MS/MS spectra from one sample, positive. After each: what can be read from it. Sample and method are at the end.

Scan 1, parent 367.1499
130.0654:24[C9H8N+ indolylmethyl (quinolinium)] 132.0790:15 144.0794:40 146.0593:92[C9H8NO+] 156.0813:30[C11H10N+] 157.0847:8 170.0608:15[C11H8NO+] 172.0589:8 183.0911:8[C12H11N2+] 188.0701:100[C11H10NO2+] 189.0759:14 203.0544:13[C8H11O6+] 218.0655:8[C8H12NO6+] 229.0969:33[C13H13N2O2+] 230.0812:8[C13H12NO3+] 240.1022:8[C15H14NO2+] 258.1130:9[C15H16NO3+] 276.1237:14[C15H18NO4+] 303.1277:8 332.1103:20 333.1168:11 365.1078:9
Annotation: Likely 1-beta-D-Glucopyranosyl-L-tryptophan, NC(Cc1cn(C2OC(CO)C(O)C(O)C2O)c2ccccc12)C(=O)O (C17H22N2O7, [M+H]+). (p = 0.70). Elutes at 0.9 min.
Structure candidates for C17H22N2O7 [M+H]+, most likely first: 1-beta-D-Glucopyranosyl-L-tryptophan, NC(Cc1cn(C2OC(CO)C(O)C(O)C2O)c2ccccc12)C(=O)O, p=0.70; Tryptophan 2-C-mannoside, NC(Cc1c(C2OC(CO)C(O)C(O)C2O)[nH]c2ccccc12)C(=O)O, p=0.09; none of these, p=0.21

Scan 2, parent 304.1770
91.0565:3 98.0606:13[C5H8NO+] 120.0805:13[C8H10N+] 154.0765:3 170.0953:2 172.1110:9 175.0875:16[C10H11N2O+] 200.1070:20[C13H14NO+] 201.1125:3 217.1334:47[C13H17N2O+] 218.1373:7 244.1437:2 245.1285:100[C14H17N2O2+] 246.1329:20 287.1509:5[C15H19N4O2+] 288.1665:2 304.1770:22[C15H22N5O2+ (precursor)]
Annotation: Likely N=C(N)NCCCC1NC(=O)C(Cc2ccccc2)NC1=O or a close isomer (C15H21N5O2, [M+H]+). Class: Carboxylic acids and derivatives. (p = 0.74). Elutes at 0.9 min.
Structure candidates for C15H21N5O2 [M+H]+, most likely first: N=C(N)NCCCC1NC(=O)C(Cc2ccccc2)NC1=O, p=0.74; none of these, p=0.26

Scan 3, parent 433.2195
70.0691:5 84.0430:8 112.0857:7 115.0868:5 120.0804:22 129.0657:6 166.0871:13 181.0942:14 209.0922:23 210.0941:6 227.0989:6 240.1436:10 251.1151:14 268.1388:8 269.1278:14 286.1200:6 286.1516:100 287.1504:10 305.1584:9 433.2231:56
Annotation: By mass alone: 129.0657 C5H9N2O2+, 120.0804 C8H10N+. Possible markers: 120.0804 (phenylalanine immonium). Elutes at 2.9 min.

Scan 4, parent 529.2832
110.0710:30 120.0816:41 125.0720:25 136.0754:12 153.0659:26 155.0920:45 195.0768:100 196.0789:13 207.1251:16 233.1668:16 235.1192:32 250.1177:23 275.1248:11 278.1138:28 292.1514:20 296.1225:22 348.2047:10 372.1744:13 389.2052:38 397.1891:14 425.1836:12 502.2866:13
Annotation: By mass alone: 155.0920 C6H11N4O+, 153.0659 C7H9N2O2+, 120.0816 C8H10N+, 110.0710 C5H8N3+. Possible markers: 120.0816 (phenylalanine immonium), 110.0710 (histidine immonium). Elutes at 3.9 min.

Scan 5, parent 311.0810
92.0495:19[C6H6N+] 93.0551:2 108.0442:36[C6H6NO+] 109.0474:3 110.0596:4 120.0555:2 125.0579:3 126.0651:2 127.0505:4 141.0529:4 154.0608:12[C6H8N3O2+] 155.0685:8 156.0114:37[C6H6NO2S+] 156.0766:100[C6H10N3O2+] 157.0136:3 157.0793:6 173.0580:8 218.0229:7[C6H8N3O4S+] 230.0795:5 245.1028:10[C12H13N4O2+] 246.1048:1 311.0808:17[C12H15N4O4S+ (precursor)]
Annotation: Likely Sulfadimethoxine, COc1cc(NS(=O)(=O)c2ccc(N)cc2)nc(OC)n1 (C12H14N4O4S, [M+H]+). (p = 0.79). Elutes at 4.4 min.
Structure candidates for C12H14N4O4S [M+H]+, most likely first: Sulfadimethoxine, COc1cc(NS(=O)(=O)c2ccc(N)cc2)nc(OC)n1, p=0.79; sulphamoprine, COc1cc(OC)nc(NS(=O)(=O)c2ccc(N)cc2)n1, p=0.09; Sulfadoxine, COc1ncnc(NS(=O)(=O)c2ccc(N)cc2)c1OC, p=0.05; none of these, p=0.07

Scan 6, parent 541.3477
150.0902:12 162.0974:8 216.1216:6 245.1900:11[C17H25O+] 273.1870:8 342.2441:7 344.2579:11[C22H34NO2+] 361.2883:7[C27H37+] 373.2846:8[C23H37N2O2+] 439.2962:45[C27H39N2O3+] 440.3024:18 451.2924:17[C25H41NO6+•] 457.3074:100[C27H41N2O4+] 458.3083:20 469.3079:28[C28H41N2O4+] 470.3089:8 487.3191:28[C28H43N2O5+] 488.3188:14 505.3272:19[C28H45N2O6+] 523.3379:34[C28H47N2O7+] 524.3478:12[C28H48N2O7+•] 541.3450:27[C28H49N2O8+ (precursor)]
Annotation: C28H49N2O8+; most likely C28H48N2O8 as [M+H]+. No structure assigned. (p = 0.74). Elutes at 5.3 min.

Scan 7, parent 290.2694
88.0760:13[C4H10NO+] 118.0874:8 177.0424:5 242.2488:100[C15H32NO+] 243.2511:8 290.2726:31
Annotation: C16H36NO3+; most likely C16H35NO3 as [M+H]+. No structure assigned. (p = 0.81). Elutes at 5.9 min.
Structure candidates for C16H35NO3 [M+H]+, most likely first: N,N-bis(2-hydroxyethyl)dodecan-1-amine oxide, CCCCCCCCCCCC[N+]([O-])(CCO)CCO, p=0.46; none of these, p=0.54

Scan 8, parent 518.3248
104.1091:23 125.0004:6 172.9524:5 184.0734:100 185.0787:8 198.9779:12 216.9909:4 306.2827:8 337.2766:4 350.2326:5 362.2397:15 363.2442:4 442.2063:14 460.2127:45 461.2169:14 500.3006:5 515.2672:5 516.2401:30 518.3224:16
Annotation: Ion formula C26H49NO7P+; adduct and structure open. A better scan would help confirm this. Elutes at 6.6 min.

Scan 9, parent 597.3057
98.9841:4[H4O4P+] 155.0086:16 245.2268:4[C18H29+] 337.2749:100[C21H37O3+] 338.2761:27 339.2794:6
Annotation: Tentatively the lipid LPI 18:2 (C27H49O12P, [M+H]+). (p = 0.65). Elutes at 6.7 min.

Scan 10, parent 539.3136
86.0960:3 104.1066:41 105.1098:4 146.9820:19[C2H5NaO4P+] 184.0749:10 240.1004:5 337.2042:8 337.2760:14 338.2801:4 371.1812:3 473.2008:10 474.1965:2 483.2487:100[C23H41NaO7P+] 484.2524:14 485.2553:3 499.2177:3 502.2632:3 502.3299:10 503.3318:4 509.7766:4 537.3029:9 539.3120:7[C27H49NaO7P+ (precursor)]
Annotation: Best ion formula, uncertain: C27H49NaO7P+. Another ion of the same compound would help confirm this. (p = 0.63). Elutes at 6.9 min.

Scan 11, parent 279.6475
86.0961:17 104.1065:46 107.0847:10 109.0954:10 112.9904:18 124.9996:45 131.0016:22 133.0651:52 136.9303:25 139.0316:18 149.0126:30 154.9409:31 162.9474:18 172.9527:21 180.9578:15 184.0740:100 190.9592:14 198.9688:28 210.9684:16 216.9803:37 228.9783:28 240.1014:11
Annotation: Reads as inorganic or metal-containing ion. A better scan would help confirm this. (p = 0.73). Elutes at 6.9 min.

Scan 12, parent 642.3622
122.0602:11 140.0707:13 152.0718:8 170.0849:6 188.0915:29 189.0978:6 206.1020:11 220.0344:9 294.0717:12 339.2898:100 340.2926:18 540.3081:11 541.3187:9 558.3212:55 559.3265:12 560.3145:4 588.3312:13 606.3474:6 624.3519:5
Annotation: Neutral losses: 3 H2O to 588.3312. By mass alone: 140.0707 C7H10NO2+, 122.0602 C7H8NO+. Elutes at 7.0 min.

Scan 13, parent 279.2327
67.0539:13[C5H7+] 79.0558:13 81.0701:67[C6H9+] 93.0698:26[C7H9+] 95.0850:100[C7H11+] 105.0699:12[C8H9+] 107.0850:17[C8H11+] 109.1012:38[C8H13+] 121.1029:12 123.1169:14[C9H15+] 131.0847:14[C10H11+] 135.0831:8 135.1171:22[C10H15+] 137.1316:10[C10H17+] 145.1013:10[C11H13+] 147.1160:9[C11H15+] 149.1322:10[C11H17+] 163.1093:7 173.1326:11 184.0740:8 216.9740:7 279.2315:9[C18H31O2+ (precursor)]
Annotation: Probably FA 18:3, C18H30O2, as [M+H]+. (p = 0.81). Elutes at 7.1 min.

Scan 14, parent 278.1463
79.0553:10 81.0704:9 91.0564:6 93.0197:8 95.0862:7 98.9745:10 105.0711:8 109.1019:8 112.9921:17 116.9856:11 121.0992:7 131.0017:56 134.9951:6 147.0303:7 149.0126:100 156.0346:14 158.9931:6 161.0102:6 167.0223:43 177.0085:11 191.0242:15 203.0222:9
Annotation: By mass alone: 109.1019 C8H13+, 95.0862 C7H11+, 81.0704 C6H9+. Elutes at 7.3 min.

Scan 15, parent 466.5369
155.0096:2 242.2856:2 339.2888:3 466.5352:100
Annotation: Best ion formula, uncertain: C32H68N+. A better scan would help confirm this. Elutes at 8.3 min.

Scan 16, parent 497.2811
184.0728:5 441.2182:22[C24H35NaO4P+] 442.2220:11[C24H36NaO4P+•] 494.5631:10 497.2805:100[C28H43NaO4P+ (precursor)]
Annotation: Best ion formula, uncertain: C28H43NaO4P+. Another ion of the same compound would help confirm this. (p = 0.74). Elutes at 8.4 min.

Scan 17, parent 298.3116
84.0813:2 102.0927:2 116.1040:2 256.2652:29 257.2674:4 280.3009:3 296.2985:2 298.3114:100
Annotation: Ion formula C19H40NO+; adduct and structure open. A better scan would help confirm this. Elutes at 9.3 min.

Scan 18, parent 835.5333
123.1180:2 137.1341:2 239.2378:7[C16H31O+] 263.2384:5 313.2712:4 337.2760:4 575.5046:100[C37H67O4+] 576.5067:47 577.5085:12 578.5015:2 597.3890:2 832.5304:2 833.5412:13
Annotation: Tentatively the lipid PI 34:2 (C43H79O13P, [M+H]+). (p = 0.63). Elutes at 9.3 min.

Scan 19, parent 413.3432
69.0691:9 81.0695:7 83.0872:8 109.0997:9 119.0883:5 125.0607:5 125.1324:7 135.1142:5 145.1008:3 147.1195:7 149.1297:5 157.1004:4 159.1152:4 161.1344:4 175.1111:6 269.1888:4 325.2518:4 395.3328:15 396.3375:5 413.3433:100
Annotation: Best ion formula, uncertain: C28H45O2+. Elutes at 9.5 min.

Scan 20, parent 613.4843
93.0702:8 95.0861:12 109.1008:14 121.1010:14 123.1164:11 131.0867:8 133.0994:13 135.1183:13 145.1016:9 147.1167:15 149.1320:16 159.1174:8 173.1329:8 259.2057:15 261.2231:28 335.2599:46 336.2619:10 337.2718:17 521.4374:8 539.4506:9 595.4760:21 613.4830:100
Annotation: Ion formula C39H65O5+; adduct and structure open. Elutes at 9.6 min.

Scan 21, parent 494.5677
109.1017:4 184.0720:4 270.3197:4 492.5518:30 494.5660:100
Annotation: Ion formula C34H72N+; adduct and structure open. Elutes at 9.7 min.

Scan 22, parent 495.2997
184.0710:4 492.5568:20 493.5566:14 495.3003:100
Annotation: Best ion formula, uncertain: C33H39N2O2+. A better scan would help confirm this. Elutes at 9.8 min.

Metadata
Source given for the study: food metagenome
MS platform: maXis
Sample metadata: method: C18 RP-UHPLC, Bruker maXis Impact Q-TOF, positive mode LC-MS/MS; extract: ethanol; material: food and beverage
Title: Global Foodomics dataset 3500
